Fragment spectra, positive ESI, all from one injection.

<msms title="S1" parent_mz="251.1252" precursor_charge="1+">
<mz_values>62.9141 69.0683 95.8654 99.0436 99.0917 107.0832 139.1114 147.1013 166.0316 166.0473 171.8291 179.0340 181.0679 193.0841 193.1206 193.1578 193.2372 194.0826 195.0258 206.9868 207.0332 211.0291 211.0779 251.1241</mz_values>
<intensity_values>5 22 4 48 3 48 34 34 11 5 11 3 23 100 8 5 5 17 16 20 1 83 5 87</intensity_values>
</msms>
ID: Tentative composition C12H20NaO4+. Estimated probability 0.75. Elutes at 697 s.
Ranked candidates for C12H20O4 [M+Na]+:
(5-ethyl-2,2-dimethyl-1,3-dioxan-5-yl)methyl prop-2-enoate, C=CC(=O)OCC1(CC)COC(C)(C)OC1: 0.11
something else: 0.89
Peak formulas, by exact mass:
m/z 99.0436 C5H7O2+ (loss of C7H13NaO2)
m/z 139.1114 C9H15O+ (loss of C3H5NaO3)
m/z 147.1013 C7H15O3+ (loss of C5H5NaO)
m/z 193.0841 C9H14NaO3+ (loss of C3H6O)
m/z 193.1206 C10H18NaO2+ (loss of C2H2O2)
m/z 251.1241 precursor

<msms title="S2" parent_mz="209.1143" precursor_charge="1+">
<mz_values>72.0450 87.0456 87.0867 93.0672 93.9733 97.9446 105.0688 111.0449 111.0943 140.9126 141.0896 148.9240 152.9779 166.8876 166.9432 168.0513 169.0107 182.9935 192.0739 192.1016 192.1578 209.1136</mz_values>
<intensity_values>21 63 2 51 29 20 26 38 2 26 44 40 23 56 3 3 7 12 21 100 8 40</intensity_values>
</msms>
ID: Tentative composition C10H18NaO3+. This scan alone may not settle the call. Much of the strong signal is not assigned to this ion. Elutes at 697 s.

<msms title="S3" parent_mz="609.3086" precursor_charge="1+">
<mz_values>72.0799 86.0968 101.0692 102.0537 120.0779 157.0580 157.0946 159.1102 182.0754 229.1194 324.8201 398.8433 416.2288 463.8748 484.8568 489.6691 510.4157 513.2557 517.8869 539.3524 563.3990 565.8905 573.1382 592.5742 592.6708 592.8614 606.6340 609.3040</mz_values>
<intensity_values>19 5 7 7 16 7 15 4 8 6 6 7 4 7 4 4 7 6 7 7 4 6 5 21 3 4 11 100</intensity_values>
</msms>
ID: Low-mass fragments fit 86.0968 C5H12N+, 72.0799 C4H10N+. Possible markers: 86.0968 (leucine or isoleucine immonium). Elutes at 698 s.

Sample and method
Source: Homo sapiens
Mass spectrometer: 6540 Q-TOF LC/MS
Study design: Human MAIT cells from healthy donors were stimulated for 16 h with cytokines (IL-12/IL-18), anti-CD3/CD28 antibodies or both, and compared with unstimulated cells. The study asks how TCR-dependent and TCR-independent stimulation change the intracellular metabolome.
Sample metadata: time: 16 h; material: MAIT cells (CD161+ TCR Va7.2+), intracellular extract; treatment: unstimulated control
Study: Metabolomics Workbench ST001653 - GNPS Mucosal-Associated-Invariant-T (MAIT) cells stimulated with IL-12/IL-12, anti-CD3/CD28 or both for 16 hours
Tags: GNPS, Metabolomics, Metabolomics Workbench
